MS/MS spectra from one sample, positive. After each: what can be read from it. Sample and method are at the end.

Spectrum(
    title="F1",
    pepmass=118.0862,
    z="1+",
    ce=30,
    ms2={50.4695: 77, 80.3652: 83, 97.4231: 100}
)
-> Tentative composition C5H12NO2+. This scan alone may not settle the call. Some main peaks are unassigned, so the spectrum may be mixed. Observed at 1.1 min.

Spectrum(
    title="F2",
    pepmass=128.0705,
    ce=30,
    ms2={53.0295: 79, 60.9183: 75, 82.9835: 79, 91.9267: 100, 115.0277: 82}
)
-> Tentative composition C6H10NO2+. Some main peaks are unassigned, so the spectrum may be mixed. The spectrum may be mixed. Observed at 1.1 min.

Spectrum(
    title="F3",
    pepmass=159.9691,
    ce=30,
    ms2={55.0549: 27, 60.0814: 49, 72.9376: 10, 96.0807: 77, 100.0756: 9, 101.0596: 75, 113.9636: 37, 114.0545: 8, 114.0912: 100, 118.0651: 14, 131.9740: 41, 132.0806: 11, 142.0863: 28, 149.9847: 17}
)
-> Likely iron adduct ion: FeC3H6NO3+. This scan alone may not settle the call. Estimated probability 0.95. The spectrum may be mixed. Observed at 1.1 min.

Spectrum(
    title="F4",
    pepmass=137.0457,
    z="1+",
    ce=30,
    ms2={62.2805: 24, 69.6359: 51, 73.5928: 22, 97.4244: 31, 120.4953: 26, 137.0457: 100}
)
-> Ion formula C5H5N4O+; adduct and structure open. This scan alone may not settle the call. Some main peaks are unassigned, so the spectrum may be mixed. Observed at 1.1 min.

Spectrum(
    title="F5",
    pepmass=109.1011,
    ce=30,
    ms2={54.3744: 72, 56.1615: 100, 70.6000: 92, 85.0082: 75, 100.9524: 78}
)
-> Tentative composition C8H13+. Possibly formed in the source. Some main peaks are unassigned, so the spectrum may be mixed. The spectrum may be mixed. Observed at 1.1 min.

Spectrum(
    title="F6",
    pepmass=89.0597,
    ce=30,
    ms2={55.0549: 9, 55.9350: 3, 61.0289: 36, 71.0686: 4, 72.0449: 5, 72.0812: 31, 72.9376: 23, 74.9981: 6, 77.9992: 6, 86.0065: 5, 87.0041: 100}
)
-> Ion formula C4H9O2+; adduct and structure open. This scan alone may not settle the call. Some main peaks are unassigned, so the spectrum may be mixed. Observed at 1.2 min.

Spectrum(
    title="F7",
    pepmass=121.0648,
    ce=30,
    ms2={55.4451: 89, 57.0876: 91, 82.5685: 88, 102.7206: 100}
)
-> Tentative composition C8H9O+. This scan alone may not settle the call. Some main peaks are unassigned, so the spectrum may be mixed. The spectrum may be mixed. Observed at 1.2 min.

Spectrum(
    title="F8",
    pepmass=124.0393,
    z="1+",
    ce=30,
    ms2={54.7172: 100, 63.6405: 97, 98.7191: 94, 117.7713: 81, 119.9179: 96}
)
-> Tentative composition C6H6NO2+. This scan alone may not settle the call. Some main peaks are unassigned, so the spectrum may be mixed. Observed at 1.2 min.

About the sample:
Instrument: Thermo Scientific Q Exactive Plus
Repository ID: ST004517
